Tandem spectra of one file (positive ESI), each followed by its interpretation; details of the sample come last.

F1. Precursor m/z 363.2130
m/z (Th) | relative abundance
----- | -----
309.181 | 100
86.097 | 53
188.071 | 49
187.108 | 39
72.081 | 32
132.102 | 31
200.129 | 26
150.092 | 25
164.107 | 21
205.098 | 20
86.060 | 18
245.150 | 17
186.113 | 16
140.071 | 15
Ion C16H31N2O7+, likely [M+H]+ of C16H30N2O7; structure open. RT = 1.1 min.
Assigned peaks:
  m/z 72.081 C4H10N+
  m/z 86.060 C4H8NO+
  m/z 86.097 C5H12N+
  m/z 132.102 C6H14NO2+
  m/z 140.071 C7H10NO2+
  m/z 150.092 C9H12NO+
  m/z 164.107 C10H14NO+
  m/z 186.113 C9H16NO3+
  m/z 187.108 C8H15N2O3+
  m/z 188.071 C11H10NO2+
  m/z 200.129 C10H18NO3+
  m/z 245.150 C11H21N2O4+
  m/z 309.181 C16H25N2O4+

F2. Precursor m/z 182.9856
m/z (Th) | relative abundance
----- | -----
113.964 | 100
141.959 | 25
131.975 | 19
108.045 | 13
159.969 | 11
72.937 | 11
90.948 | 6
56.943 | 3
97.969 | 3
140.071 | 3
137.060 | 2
Likely inorganic or metal-containing ion. RT = 1.1 min

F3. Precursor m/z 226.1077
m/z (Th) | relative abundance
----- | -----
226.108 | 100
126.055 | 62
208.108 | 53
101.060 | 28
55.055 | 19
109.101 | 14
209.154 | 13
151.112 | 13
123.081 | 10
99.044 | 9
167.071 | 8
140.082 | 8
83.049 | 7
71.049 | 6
Ion C11H16NO4+, likely [M+H]+ of C11H15NO4; structure open. RT = 1.1 min.
Assigned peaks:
  m/z 55.055 C4H7+
  m/z 71.049 C4H7O+
  m/z 83.049 C5H7O+
  m/z 99.044 C5H7O2+
  m/z 101.060 C5H9O2+
  m/z 109.101 C8H13+
  m/z 123.081 C8H11O+
  m/z 126.055 C6H8NO2+
  m/z 151.112 C10H15O+
  m/z 167.071 C9H11O3+
  m/z 226.108 C11H16NO4+ precursor

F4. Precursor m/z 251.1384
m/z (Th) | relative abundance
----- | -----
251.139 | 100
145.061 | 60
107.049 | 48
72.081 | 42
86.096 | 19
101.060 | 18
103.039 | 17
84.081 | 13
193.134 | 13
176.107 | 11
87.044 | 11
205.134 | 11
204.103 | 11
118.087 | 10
Tentative composition C13H19N2O3+. RT = 1.2 min.
Assigned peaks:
  m/z 72.081 C4H10N+
  m/z 84.081 C5H10N+
  m/z 86.096 C5H12N+
  m/z 87.044 C4H7O2+
  m/z 101.060 C5H9O2+
  m/z 103.039 C4H7O3+
  m/z 107.049 C7H7O+
  m/z 118.087 C5H12NO2+
  m/z 145.061 C5H9N2O3+
  m/z 176.107 C11H14NO+
  m/z 193.134 C11H17N2O+
  m/z 204.103 C12H14NO2+
  m/z 205.134 C12H17N2O+
  m/z 251.139 C13H19N2O3+ precursor

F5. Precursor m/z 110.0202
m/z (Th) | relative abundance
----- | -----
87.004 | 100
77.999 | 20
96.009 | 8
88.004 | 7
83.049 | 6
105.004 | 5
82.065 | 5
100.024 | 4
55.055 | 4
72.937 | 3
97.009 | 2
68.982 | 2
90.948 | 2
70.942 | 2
Probably not a sample metabolite as such: magnesium adduct ion, MgC2H4N3O+. This scan alone may not settle the call. RT = 1.0 min

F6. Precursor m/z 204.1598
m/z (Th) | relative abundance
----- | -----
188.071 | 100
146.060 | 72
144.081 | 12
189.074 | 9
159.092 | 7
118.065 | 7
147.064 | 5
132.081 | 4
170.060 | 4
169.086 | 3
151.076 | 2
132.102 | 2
No annotation. RT = 1.2 min

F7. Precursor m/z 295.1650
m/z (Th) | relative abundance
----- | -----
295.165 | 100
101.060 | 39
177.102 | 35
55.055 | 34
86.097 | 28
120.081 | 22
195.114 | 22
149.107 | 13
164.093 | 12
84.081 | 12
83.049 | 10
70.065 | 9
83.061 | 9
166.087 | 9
Tentatively Ile-Tyr, CCC(C)C(N)C(=O)NC(Cc1ccc(O)cc1)C(=O)O or a related isomer (C15H22N2O4, [M+H]+). Likely class: Carboxylic acids and derivatives. This scan alone may not settle the call. RT = 1.0 min.
Chance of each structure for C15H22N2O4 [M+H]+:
  H-Leu-Tyr-OH, CC(C)CC(N)C(=O)NC(Cc1ccc(O)cc1)C(=O)O 0.14
  Ile-Tyr, CCC(C)C(N)C(=O)NC(Cc1ccc(O)cc1)C(=O)O 0.08
  other 0.78
Assigned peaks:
  m/z 55.055 C4H7+
  m/z 70.065 C4H8N+
  m/z 83.049 C5H7O+
  m/z 83.061 C4H7N2+
  m/z 84.081 C5H10N+
  m/z 86.097 C5H12N+
  m/z 101.060 C5H9O2+
  m/z 120.081 C8H10N+
  m/z 149.107 C9H13N2+
  m/z 166.087 C9H12NO2+
  m/z 177.102 C10H13N2O+
  m/z 195.114 C10H15N2O2+
  m/z 295.165 C15H23N2O4+ precursor

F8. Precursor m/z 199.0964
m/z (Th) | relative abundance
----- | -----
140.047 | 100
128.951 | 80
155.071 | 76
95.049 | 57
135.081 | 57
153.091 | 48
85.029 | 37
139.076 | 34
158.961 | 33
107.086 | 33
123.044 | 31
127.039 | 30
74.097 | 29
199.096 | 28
Mass differences fit CH2O2 to 153.091, C2H4O2 to 139.076, CH2O2 + H2O to 135.081. Low-mass fragments fit 155.071 C8H11O3+, 139.076 C8H11O2+, 135.081 C9H11O+, 127.039 C6H7O3+, 123.044 C7H7O2+, 107.086 C8H11+, 95.049 C6H7O+, 85.029 C4H5O2+. RT = 1.1 min

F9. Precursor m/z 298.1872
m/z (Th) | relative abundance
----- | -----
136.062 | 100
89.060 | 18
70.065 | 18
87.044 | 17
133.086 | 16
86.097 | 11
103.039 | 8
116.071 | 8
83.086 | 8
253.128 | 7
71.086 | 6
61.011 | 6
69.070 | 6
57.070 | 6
Tentative composition C12H28NO7+. This scan alone may not settle the call. Some main peaks are unassigned, so the spectrum may be mixed. RT = 1.0 min

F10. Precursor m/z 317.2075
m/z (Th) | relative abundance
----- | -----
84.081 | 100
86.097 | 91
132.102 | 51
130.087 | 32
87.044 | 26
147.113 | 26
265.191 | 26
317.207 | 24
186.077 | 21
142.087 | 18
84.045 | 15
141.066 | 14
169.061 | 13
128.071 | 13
Ion C15H29N2O5+, likely [M+H]+ of C15H28N2O5; structure open. Likely class: Carboxylic acids and derivatives. RT = 1.1 min.
Chance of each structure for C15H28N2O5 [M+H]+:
  9-[[(5S)-5-amino-5-carboxypentyl]amino]-9-oxononanoic acid, NC(CCCCNC(=O)CCCCCCCC(=O)O)C(=O)O 0.13
  9-[[(1S)-5-amino-1-carboxypentyl]amino]-9-oxononanoic acid, NCCCCC(NC(=O)CCCCCCCC(=O)O)C(=O)O (in silico) 0.04
  other 0.83
Assigned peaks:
  m/z 84.045 C4H6NO+
  m/z 84.081 C5H10N+
  m/z 86.097 C5H12N+
  m/z 87.044 C4H7O2+
  m/z 128.071 C6H10NO2+
  m/z 130.087 C6H12NO2+
  m/z 132.102 C6H14NO2+
  m/z 141.066 C6H9N2O2+
  m/z 142.087 C7H12NO2+
  m/z 147.113 C6H15N2O2+
  m/z 169.061 C7H9N2O3+
  m/z 186.077 C8H12NO4+
  m/z 317.207 C15H29N2O5+ precursor

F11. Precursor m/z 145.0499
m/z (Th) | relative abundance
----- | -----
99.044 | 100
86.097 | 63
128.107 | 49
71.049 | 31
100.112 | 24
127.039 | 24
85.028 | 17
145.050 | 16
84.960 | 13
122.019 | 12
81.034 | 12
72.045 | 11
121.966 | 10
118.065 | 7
Mass differences fit H2O to 127.039, CH2O2 to 99.044, C2H4O2 to 85.028, C2H2O3 to 71.049. Low-mass fragments fit 127.039 C6H7O3+, 99.044 C5H7O2+, 85.028 C4H5O2+, 81.034 C5H5O+, 72.045 C3H6NO+, 71.049 C4H7O+. RT = 1.2 min

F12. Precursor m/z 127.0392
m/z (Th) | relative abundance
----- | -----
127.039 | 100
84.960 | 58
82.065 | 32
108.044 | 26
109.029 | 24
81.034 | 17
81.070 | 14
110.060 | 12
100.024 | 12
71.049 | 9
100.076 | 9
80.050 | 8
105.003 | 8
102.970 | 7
Tentative composition C6H7O3+. This scan alone may not settle the call. RT = 1.2 min

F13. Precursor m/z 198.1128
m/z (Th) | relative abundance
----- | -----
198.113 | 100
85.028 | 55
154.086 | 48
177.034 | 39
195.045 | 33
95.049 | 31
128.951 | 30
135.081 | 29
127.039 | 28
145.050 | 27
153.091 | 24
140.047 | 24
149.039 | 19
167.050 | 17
Mass differences fit CH3NO to 153.091. Low-mass fragments fit 154.086 C8H12NO2+, 135.081 C9H11O+, 127.039 C6H7O3+, 95.049 C6H7O+, 85.028 C4H5O2+. RT = 1.2 min

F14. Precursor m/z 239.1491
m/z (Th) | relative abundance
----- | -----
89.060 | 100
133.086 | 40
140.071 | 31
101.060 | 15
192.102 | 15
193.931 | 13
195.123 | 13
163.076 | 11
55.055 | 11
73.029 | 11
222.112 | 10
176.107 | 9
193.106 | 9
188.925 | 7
Tentatively pentaethylene glycol, OCCOCCOCCOCCOCCO or a related isomer (C10H22O6, [M+H]+). RT = 1.2 min.
Chance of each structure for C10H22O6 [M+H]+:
  pentaethylene glycol, OCCOCCOCCOCCOCCO 0.43
  other 0.57
Assigned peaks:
  m/z 55.055 C4H7+
  m/z 73.029 C3H5O2+
  m/z 89.060 C4H9O2+
  m/z 101.060 C5H9O2+
  m/z 133.086 C6H13O3+
  m/z 195.123 C8H19O5+

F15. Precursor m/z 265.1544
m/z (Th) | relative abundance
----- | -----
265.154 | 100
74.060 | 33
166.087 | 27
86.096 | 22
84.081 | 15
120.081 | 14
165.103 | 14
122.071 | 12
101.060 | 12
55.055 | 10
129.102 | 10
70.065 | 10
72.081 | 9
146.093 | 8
Ion C14H21N2O3+, likely [M+H]+ of C14H20N2O3; structure open. RT = 1.1 min.
Chance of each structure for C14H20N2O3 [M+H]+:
  Valylphenylalanine, CC(C)C(N)C(=O)NC(Cc1ccccc1)C(=O)O 0.22
  other 0.78
Assigned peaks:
  m/z 55.055 C4H7+
  m/z 70.065 C4H8N+
  m/z 72.081 C4H10N+
  m/z 74.060 C3H8NO+
  m/z 84.081 C5H10N+
  m/z 86.096 C5H12N+
  m/z 101.060 C5H9O2+
  m/z 120.081 C8H10N+
  m/z 129.102 C6H13N2O+
  m/z 165.103 C9H13N2O+
  m/z 166.087 C9H12NO2+
  m/z 265.154 C14H21N2O3+ precursor

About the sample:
Source: Homo sapiens
Instrument: Q Exactive
Study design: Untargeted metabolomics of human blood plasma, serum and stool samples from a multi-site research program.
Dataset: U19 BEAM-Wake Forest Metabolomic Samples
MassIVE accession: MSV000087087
